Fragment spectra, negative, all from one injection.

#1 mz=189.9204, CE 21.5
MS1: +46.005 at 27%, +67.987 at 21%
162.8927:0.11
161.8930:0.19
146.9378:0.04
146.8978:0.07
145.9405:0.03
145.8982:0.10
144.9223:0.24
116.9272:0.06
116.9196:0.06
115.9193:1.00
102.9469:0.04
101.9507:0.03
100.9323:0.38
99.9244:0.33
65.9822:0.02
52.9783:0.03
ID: Likely inorganic or metal-containing ion. Eluted at 9.5 min.

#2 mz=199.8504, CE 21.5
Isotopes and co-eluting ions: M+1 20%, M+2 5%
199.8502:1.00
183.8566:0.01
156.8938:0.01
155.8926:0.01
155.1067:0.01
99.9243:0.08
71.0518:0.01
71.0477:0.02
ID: Likely inorganic or metal-containing ion. Eluted at 9.5 min.

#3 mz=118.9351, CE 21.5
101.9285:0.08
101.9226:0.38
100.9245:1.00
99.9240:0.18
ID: Likely inorganic or metal-containing ion. This scan alone may not settle the call. The spectrum may be mixed. Eluted at 9.5 min.

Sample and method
Species: Solanum lycopersicum
Acquired on: Thermo Q Exactive Plus Orbitrap
Preparation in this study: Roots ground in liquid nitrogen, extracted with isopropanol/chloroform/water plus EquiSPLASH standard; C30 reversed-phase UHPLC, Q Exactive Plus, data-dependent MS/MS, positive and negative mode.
Treatment: control (no waterlogging)
Material: roots
Strain: Moneymaker
Extract: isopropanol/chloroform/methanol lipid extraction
Method: C30 reversed phase, negative mode
Project: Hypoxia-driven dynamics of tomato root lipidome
